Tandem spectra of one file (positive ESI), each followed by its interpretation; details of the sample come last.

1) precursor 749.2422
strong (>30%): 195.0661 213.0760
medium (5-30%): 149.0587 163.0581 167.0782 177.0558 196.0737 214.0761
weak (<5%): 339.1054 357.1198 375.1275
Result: Ion formula probably C32H45O20+. A better scan would help confirm this. tR 1.1 min.
Peaks: 149.0587: C9H9O2+; 163.0581: C6H11O5+; 177.0558: C10H9O3+; 195.0661: C10H11O4+; 213.0760: C10H13O5+; 339.1054: C16H19O8+; 357.1198: C16H21O9+; 375.1275: C16H23O10+
Chance of each structure for C16H22O10 [2M+H]+: Swertiamarin, C=CC1C(OC2OC(CO)C(O)C(O)C2O)OC=C2C(=O)OCCC21O 27%; CC1CC(=O)C2(O)C(C=O)=COC(OC3OC(CO)C(O)C(O)C3O)C12 (in silico) 6%; none of these 67%

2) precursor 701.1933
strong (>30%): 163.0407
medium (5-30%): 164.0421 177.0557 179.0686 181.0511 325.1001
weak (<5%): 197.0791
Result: Ion formula probably C30H37O19+. tR 8.1 min.
Peaks: 163.0407: C9H7O3+; 177.0557: C10H9O3+; 179.0686: C10H11O3+; 181.0511: C9H9O4+; 197.0791: C10H13O4+

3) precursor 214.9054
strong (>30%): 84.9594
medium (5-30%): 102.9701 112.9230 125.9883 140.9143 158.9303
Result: Likely inorganic or metal-containing ion. tR 0.7 min.

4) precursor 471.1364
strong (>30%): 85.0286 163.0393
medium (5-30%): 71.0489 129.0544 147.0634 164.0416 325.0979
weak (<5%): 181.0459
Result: Likely metal adduct ion. tR 5.9 min.

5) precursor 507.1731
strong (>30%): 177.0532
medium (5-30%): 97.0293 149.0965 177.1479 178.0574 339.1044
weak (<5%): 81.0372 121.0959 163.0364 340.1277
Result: Ion C21H31O14+, likely [M+H]+ of C21H30O14; structure open. Class: Fatty Acyls. tR 7.7 min.
Peaks: 97.0293: C5H5O2+; 149.0965: C10H13O+; 177.0532: C10H9O3+; 177.1479: C9H21O3+; 339.1044: C16H19O8+

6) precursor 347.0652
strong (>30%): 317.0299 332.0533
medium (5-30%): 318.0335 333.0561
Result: Likely metal adduct ion. A better scan would help confirm this. tR 8.7 min.

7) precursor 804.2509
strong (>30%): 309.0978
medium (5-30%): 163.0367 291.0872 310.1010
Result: Ion formula probably C34H46NO21+. tR 7.9 min.
Peaks: 291.0872: C15H15O6+; 309.0978: C15H17O7+

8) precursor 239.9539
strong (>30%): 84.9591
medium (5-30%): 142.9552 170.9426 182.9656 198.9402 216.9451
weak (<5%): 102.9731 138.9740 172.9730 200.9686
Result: Likely inorganic or metal-containing ion. tR 0.7 min.

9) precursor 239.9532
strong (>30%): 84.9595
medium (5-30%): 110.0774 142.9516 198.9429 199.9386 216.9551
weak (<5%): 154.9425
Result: Likely inorganic or metal-containing ion. tR 0.7 min.

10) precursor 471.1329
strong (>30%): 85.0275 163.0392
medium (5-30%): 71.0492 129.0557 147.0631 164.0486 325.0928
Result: Likely metal adduct ion. tR 5.9 min.

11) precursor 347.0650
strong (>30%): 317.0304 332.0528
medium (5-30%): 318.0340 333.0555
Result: Likely metal adduct ion. A better scan would help confirm this. tR 8.7 min.

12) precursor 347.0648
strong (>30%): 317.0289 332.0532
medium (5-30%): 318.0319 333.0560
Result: Likely metal adduct ion. A better scan would help confirm this. tR 8.6 min.

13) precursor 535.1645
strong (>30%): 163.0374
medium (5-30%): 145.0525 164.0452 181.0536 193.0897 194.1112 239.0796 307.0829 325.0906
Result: Ion C22H31O15+, likely [M+H]+ of C22H30O15; structure open. tR 6.8 min.
Peaks: 163.0374: C9H7O3+; 307.0829: C15H15O7+; 325.0906: C15H17O8+
Chance of each structure for C22H30O15 [M+H]+: O=C(C=Cc1ccc(O)c(O)c1)OCC1OC(OCC(O)C(O)C(O)C(O)C(=O)CO)C(O)C(O)C1O (in silico) 10%; none of these 90%

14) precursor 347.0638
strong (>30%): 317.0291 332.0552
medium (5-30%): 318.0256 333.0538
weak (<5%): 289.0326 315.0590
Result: Likely metal adduct ion. A better scan would help confirm this. tR 8.6 min.

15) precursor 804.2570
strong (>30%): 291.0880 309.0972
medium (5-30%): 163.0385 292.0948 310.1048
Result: Ion formula probably C34H46NO21+. A better scan would help confirm this. tR 7.9 min.
Peaks: 163.0385: C9H7O3+; 291.0880: C15H15O6+; 292.0948: C18H14NO3+; 309.0972: C15H17O7+; 310.1048: C18H16NO4+

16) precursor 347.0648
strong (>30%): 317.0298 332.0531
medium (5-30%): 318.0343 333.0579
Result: Likely metal adduct ion. A better scan would help confirm this. tR 8.7 min.

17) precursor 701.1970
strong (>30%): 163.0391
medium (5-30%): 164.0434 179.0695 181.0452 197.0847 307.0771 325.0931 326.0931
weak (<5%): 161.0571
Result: Ion formula probably C34H35O16+. What was isolated is the M+2 isotope of that ion. tR 8.1 min.

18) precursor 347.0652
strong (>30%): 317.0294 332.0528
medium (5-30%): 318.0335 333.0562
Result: Likely metal adduct ion. A better scan would help confirm this. tR 8.6 min.

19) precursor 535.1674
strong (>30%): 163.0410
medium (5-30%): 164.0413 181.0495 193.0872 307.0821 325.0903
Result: Ion C22H31O15+, likely [M+H]+ of C22H30O15; structure open. Much of the strong signal is not assigned to this ion. tR 6.8 min.

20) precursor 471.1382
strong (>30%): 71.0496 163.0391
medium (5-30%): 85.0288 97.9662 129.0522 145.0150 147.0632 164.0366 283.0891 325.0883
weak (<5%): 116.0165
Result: Likely metal adduct ion. tR 5.6 min.

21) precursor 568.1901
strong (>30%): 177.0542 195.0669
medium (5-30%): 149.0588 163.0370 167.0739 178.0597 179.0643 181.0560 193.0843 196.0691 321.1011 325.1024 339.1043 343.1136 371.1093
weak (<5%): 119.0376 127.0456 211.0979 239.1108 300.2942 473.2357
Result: Ion formula probably C22H34NO16+. A better scan would help confirm this. tR 7.1 min.
Peaks: 149.0588: C9H9O2+; 163.0370: C9H7O3+; 177.0542: C10H9O3+; 193.0843: C11H13O3+; 195.0669: C10H11O4+; 211.0979: C11H15O4+; 239.1108: C9H19O7+; 321.1011: C9H21O12+; 339.1043: C16H19O8+; 343.1136: C19H19O6+; 371.1093: C20H19O7+

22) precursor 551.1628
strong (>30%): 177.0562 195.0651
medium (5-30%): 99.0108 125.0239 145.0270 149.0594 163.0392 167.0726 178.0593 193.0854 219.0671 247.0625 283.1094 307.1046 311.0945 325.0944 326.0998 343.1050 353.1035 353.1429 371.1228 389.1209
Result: Ion formula probably C22H31O16+. tR 7.1 min.
Peaks: 125.0239: C6H5O3+; 145.0270: C9H5O2+; 149.0594: C9H9O2+; 163.0392: C9H7O3+; 177.0562: C10H9O3+; 193.0854: C11H13O3+; 195.0651: C10H11O4+; 219.0671: C12H11O4+; 247.0625: C13H11O5+; 283.1094: C21H15O+; 307.1046: C12H19O9+; 311.0945: C11H19O10+; 325.0944: C15H17O8+; 343.1050: C15H19O9+; 353.1429: C14H25O10+; 389.1209: C20H21O8+

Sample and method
Organism: Eremophila linsmithii
Instrument: micrOTOF-Q II
Material: leaf extract
Phylogenetic clade: h11
Setting: eremean
Project: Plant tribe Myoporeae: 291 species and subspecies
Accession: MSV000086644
